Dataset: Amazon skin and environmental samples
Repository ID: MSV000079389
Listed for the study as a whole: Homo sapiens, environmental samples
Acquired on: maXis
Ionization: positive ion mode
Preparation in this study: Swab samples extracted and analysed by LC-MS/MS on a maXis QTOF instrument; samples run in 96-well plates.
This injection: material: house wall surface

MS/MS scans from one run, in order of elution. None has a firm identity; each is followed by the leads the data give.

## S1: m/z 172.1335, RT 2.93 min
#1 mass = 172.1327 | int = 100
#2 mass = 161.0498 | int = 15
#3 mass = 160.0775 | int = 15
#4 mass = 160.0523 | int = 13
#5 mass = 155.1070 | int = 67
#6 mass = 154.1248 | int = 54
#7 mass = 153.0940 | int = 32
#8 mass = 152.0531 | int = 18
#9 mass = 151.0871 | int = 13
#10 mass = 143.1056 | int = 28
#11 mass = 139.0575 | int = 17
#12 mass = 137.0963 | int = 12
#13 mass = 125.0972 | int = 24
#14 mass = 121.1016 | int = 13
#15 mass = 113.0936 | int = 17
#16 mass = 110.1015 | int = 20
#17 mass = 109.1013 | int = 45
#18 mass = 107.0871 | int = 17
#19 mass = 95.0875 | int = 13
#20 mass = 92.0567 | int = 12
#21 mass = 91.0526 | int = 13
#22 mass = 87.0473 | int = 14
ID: Ion C9H18NO2+, likely [M+H]+ of C9H17NO2; structure open.

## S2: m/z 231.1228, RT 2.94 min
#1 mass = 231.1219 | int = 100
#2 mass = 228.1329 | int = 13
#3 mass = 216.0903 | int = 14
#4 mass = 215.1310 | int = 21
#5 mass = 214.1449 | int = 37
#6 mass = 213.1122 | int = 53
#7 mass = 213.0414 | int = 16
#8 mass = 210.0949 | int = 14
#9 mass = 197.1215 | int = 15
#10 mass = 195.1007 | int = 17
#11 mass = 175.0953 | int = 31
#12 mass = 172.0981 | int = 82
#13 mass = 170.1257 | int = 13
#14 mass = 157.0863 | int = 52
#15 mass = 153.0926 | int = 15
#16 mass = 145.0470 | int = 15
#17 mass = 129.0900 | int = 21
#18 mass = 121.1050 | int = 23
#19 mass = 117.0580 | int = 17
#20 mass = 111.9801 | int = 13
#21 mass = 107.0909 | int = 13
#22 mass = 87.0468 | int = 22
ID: Ion formula probably C11H19O5+. Some main peaks are unassigned, so the spectrum may be mixed.

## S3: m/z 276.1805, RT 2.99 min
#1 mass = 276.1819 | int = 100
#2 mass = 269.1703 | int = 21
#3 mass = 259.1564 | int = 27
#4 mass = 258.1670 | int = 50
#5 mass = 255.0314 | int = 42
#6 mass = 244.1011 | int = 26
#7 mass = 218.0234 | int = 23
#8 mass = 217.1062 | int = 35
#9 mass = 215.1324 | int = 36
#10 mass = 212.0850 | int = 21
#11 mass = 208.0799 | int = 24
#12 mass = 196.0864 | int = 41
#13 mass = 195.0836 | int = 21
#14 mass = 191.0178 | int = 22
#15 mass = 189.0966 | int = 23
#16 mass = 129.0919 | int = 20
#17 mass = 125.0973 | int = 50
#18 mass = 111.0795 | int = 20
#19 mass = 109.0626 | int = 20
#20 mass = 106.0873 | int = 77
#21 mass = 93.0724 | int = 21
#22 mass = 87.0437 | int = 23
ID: Ion formula probably C13H26NO5+.

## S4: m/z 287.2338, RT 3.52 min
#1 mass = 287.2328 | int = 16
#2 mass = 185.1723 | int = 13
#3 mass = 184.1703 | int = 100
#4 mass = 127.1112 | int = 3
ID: Likely carboxymethyl-dimethyl-[3-(octanoylamino)propyl]azanium, CCCCCCCC(=O)NCCC[N+](C)(C)CC(=O)[O-] (C15H30N2O3, [M+H]+).
Ranked candidates for C15H30N2O3 [M+H]+: carboxymethyl-dimethyl-[3-(octanoylamino)propyl]azanium, CCCCCCCC(=O)NCCC[N+](C)(C)CC(=O)[O-]: 0.81; none of these: 0.19
Annotated peaks: m/z 184.1703 C11H22NO+ (*CCCNC(=O)CCCCCCC); m/z 287.2328 precursor

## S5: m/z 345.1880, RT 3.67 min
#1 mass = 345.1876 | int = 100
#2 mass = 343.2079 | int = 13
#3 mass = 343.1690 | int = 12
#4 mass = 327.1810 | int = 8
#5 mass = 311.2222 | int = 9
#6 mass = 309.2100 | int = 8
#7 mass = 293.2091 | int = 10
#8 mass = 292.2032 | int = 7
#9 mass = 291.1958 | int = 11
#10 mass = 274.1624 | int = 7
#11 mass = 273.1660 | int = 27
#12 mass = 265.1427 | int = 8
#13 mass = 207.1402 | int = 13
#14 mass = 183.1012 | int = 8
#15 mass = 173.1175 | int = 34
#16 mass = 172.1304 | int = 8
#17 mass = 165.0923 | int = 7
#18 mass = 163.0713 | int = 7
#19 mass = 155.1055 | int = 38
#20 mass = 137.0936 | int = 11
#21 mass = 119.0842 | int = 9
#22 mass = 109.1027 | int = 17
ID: Mass differences fit HCl to 309.2100.

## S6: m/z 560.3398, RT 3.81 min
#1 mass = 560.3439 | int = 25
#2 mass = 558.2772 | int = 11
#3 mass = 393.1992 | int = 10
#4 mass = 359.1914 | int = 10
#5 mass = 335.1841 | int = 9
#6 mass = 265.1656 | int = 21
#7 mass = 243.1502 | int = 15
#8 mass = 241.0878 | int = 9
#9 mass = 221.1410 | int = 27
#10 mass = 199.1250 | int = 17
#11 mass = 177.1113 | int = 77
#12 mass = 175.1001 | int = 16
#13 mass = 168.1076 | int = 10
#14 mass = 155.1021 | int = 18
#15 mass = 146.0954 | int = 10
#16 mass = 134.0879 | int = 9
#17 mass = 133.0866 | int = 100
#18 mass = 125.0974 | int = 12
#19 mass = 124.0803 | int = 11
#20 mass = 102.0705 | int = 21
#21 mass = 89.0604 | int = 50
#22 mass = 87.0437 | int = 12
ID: Fragments with one fitting formula: 133.0866 C6H13O3+, 89.0604 C4H9O2+, 87.0437 C4H7O2+.

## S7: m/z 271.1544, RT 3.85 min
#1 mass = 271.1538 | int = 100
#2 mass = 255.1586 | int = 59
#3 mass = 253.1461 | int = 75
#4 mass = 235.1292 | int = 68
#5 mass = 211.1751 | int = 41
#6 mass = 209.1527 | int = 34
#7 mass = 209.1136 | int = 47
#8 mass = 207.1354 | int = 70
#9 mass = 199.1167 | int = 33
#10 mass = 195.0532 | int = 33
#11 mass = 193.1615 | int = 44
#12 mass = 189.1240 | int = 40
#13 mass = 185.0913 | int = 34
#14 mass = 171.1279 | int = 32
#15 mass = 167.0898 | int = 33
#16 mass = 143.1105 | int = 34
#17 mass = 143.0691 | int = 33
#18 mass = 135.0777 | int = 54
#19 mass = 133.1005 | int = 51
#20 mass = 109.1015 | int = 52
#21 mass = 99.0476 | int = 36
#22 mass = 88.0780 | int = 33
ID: Ion C14H23O5+, likely [M+H]+ of C14H22O5; structure open. Some main peaks are unassigned, so the spectrum may be mixed.

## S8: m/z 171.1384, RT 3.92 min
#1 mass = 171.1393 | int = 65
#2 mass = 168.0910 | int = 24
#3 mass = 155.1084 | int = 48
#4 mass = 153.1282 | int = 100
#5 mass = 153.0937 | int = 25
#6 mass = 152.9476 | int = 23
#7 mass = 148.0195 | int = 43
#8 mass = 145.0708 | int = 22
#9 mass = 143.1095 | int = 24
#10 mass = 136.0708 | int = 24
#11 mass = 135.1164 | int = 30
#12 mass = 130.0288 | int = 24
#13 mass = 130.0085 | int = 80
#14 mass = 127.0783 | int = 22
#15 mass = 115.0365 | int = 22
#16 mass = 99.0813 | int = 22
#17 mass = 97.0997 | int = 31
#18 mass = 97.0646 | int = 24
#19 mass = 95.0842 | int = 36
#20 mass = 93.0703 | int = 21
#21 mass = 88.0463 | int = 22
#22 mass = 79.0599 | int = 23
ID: Ion formula C10H19O2+; adduct and structure open. May be an in-source fragment. Some main peaks are unassigned, so the spectrum may be mixed.

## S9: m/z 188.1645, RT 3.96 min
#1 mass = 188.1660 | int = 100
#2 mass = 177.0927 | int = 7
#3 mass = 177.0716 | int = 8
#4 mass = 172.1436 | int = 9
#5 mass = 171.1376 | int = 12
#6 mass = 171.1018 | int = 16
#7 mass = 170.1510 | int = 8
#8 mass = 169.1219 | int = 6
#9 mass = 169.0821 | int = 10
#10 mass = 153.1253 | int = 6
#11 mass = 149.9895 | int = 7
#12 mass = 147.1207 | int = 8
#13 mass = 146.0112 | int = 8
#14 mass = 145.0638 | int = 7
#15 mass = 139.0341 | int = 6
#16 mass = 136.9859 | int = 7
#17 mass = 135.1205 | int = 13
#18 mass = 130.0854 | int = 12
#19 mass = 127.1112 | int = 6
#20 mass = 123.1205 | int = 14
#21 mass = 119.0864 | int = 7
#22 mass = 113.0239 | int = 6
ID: Ion formula probably C10H22NO2+.

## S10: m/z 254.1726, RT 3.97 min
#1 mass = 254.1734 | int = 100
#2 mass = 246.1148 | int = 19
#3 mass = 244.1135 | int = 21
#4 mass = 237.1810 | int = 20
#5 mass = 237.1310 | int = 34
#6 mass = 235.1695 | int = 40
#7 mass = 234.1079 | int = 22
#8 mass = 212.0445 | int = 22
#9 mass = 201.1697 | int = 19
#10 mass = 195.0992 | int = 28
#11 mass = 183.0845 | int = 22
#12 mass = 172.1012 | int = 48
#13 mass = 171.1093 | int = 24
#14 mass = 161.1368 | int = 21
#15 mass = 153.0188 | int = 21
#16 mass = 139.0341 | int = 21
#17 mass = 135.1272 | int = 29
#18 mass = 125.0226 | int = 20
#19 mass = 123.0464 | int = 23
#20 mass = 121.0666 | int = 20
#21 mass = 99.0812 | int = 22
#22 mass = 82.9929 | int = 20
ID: Ion formula C12H25NNaO3+; adduct and structure open. Another ion of the same compound would help confirm this. Some main peaks are unassigned, so the spectrum may be mixed.

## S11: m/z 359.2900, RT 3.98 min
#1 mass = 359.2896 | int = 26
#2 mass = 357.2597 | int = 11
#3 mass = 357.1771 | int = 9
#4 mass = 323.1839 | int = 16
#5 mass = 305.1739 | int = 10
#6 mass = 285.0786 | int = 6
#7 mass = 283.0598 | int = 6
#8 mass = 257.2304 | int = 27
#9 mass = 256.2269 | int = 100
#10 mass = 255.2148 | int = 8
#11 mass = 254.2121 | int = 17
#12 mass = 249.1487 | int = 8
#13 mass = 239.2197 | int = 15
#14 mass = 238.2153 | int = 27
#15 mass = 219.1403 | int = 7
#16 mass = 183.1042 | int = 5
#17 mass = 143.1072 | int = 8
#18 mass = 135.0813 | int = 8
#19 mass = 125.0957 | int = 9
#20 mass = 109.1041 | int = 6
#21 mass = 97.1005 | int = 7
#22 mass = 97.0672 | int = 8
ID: Fragments with one fitting formula: 143.1072 C8H15O2+, 135.0813 C9H11O+, 97.1005 C7H13+. Formula candidates: C19H39N2O4+, score 0.28.

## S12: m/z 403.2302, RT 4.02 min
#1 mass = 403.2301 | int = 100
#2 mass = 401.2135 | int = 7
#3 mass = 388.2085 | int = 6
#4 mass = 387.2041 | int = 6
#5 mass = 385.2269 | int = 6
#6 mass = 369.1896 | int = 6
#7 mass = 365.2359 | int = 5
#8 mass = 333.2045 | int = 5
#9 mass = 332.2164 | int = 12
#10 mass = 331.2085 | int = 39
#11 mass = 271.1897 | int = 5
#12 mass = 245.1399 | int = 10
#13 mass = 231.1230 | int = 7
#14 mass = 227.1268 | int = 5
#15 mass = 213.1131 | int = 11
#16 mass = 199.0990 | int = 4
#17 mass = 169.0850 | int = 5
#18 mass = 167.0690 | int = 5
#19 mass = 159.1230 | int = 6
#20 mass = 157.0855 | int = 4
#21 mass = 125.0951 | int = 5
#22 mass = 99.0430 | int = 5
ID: Fragments with one fitting formula: 159.1230 C6H15N4O+.

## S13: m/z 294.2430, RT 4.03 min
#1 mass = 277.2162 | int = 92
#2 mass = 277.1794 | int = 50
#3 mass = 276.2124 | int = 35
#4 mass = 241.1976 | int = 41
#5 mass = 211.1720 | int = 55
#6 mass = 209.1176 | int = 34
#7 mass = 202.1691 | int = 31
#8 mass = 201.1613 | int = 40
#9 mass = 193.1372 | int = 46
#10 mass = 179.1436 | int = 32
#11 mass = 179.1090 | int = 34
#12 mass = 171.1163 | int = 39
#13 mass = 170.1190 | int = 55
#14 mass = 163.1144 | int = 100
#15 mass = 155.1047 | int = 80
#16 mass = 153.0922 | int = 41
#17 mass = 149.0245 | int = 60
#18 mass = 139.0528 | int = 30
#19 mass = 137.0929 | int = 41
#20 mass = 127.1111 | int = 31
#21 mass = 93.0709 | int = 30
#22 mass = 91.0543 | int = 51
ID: Ion formula probably C18H32NO2+. Some main peaks are unassigned, so the spectrum may be mixed.

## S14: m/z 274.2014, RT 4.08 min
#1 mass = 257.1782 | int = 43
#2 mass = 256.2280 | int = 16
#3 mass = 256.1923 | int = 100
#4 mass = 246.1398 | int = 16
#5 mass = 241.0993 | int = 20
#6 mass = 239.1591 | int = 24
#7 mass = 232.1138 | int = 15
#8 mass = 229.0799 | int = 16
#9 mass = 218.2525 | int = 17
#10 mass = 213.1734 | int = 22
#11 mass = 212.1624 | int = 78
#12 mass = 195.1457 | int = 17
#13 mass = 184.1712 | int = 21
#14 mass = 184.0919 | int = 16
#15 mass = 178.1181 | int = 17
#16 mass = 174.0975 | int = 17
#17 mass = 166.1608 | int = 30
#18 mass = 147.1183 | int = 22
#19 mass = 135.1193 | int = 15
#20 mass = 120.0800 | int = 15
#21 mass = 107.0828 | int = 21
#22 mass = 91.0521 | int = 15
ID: Ion formula probably C14H28NO4+. Another ion of the same compound would help confirm this. Some main peaks are unassigned, so the spectrum may be mixed.

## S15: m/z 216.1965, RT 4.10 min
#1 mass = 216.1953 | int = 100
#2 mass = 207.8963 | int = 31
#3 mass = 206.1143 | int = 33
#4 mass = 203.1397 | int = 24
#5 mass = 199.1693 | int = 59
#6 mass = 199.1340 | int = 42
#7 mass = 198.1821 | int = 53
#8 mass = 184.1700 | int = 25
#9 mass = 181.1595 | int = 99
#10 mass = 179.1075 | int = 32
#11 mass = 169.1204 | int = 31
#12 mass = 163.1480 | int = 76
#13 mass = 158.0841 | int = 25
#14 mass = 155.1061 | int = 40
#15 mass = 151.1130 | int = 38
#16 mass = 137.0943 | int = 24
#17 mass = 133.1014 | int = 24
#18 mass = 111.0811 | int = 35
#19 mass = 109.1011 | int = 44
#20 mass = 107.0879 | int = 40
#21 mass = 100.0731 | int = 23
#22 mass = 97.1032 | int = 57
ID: Ion formula C12H26NO2+; adduct and structure open. Some main peaks are unassigned, so the spectrum may be mixed.

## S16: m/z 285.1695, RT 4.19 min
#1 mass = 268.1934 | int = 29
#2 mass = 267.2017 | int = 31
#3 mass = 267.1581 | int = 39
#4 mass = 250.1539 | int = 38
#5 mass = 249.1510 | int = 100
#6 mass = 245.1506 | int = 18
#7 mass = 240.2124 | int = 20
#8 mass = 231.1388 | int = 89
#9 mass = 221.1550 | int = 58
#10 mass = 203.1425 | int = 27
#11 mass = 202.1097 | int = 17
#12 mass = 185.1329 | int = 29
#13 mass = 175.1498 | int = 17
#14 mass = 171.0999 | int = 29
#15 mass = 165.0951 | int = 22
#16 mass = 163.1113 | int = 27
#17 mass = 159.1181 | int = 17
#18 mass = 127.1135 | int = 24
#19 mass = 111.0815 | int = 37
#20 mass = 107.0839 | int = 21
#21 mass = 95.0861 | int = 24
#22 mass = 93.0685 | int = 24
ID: Ion formula C15H25O5+; adduct and structure open. A better scan would help confirm this.

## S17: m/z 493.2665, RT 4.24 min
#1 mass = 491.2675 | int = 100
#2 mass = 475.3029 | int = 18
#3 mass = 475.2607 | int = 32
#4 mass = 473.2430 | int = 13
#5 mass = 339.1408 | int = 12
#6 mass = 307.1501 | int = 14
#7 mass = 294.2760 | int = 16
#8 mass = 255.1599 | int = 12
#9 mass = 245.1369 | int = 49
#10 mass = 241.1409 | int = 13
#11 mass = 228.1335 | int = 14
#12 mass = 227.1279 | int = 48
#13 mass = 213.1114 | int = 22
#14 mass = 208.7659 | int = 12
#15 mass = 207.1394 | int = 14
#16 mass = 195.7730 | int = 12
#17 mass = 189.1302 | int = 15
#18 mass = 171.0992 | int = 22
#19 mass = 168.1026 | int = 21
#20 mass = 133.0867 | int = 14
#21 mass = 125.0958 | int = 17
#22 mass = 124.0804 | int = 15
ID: Fragments with one fitting formula: 133.0867 C6H13O3+.

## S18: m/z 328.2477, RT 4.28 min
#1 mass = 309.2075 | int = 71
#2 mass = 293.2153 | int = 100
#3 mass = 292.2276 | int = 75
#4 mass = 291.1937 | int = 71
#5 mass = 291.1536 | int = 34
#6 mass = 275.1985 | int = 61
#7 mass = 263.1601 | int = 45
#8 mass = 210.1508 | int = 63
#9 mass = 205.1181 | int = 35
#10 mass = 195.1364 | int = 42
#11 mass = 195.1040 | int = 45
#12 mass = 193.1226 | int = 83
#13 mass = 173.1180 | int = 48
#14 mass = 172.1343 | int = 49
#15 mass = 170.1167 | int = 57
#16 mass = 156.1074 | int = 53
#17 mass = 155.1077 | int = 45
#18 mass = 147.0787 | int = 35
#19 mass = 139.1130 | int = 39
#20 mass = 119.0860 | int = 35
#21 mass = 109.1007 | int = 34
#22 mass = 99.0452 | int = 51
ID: Ion formula probably C18H34NO4+.

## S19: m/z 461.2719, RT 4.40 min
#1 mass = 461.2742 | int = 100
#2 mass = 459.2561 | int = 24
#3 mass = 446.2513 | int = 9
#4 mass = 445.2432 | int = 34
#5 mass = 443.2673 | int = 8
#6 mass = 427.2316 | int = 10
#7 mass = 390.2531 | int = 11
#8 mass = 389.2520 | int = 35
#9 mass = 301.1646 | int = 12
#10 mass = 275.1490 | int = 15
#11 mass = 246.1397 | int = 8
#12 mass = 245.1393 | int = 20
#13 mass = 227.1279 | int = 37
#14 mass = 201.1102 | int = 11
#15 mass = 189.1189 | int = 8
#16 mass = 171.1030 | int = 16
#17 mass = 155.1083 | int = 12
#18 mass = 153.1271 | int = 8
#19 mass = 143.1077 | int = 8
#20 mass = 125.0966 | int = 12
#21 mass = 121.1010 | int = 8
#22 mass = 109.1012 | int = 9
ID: Fragments with one fitting formula: 143.1077 C8H15O2+, 125.0966 C8H13O+, 121.1010 C9H13+, 109.1012 C8H13+.

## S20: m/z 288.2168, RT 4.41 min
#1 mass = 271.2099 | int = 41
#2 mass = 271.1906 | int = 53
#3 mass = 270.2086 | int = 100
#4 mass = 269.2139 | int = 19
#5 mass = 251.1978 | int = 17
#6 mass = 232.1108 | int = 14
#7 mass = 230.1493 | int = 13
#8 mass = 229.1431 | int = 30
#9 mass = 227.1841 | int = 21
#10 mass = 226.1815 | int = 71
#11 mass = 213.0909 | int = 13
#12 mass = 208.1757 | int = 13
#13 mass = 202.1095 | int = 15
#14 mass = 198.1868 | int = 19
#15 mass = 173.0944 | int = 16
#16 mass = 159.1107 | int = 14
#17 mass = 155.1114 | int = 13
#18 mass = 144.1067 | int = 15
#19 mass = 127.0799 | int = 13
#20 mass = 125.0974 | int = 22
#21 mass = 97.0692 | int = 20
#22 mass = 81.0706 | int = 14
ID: Ion formula C15H30NO4+; adduct and structure open. A better scan would help confirm this.

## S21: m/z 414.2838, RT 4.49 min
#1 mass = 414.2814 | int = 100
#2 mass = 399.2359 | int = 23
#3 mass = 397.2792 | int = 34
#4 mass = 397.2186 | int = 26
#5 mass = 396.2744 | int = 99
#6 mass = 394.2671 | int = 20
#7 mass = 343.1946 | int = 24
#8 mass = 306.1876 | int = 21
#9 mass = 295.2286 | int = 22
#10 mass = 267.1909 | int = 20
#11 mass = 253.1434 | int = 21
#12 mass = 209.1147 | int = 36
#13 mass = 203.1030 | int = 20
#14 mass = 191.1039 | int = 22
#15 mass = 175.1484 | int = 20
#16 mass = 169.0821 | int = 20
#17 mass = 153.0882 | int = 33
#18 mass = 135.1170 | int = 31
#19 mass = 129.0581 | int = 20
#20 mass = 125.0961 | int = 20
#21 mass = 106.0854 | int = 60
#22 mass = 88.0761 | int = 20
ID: Mass differences fit H2O to 396.2744. Fragments with one fitting formula: 135.1170 C10H15+, 106.0854 C4H12NO2+, 88.0761 C4H10NO+.

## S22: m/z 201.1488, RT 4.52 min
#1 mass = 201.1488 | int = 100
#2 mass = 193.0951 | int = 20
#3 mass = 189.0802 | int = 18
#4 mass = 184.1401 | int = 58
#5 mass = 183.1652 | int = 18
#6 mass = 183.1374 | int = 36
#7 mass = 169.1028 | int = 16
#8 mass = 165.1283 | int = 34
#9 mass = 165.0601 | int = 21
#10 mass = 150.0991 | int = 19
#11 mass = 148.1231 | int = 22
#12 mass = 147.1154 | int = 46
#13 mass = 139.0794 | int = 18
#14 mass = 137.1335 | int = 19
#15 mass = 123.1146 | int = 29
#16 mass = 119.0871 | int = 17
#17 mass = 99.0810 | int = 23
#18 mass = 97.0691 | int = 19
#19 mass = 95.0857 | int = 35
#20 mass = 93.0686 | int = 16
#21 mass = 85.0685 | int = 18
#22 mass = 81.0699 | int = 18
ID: Ion formula probably C11H21O3+. Some main peaks are unassigned, so the spectrum may be mixed.
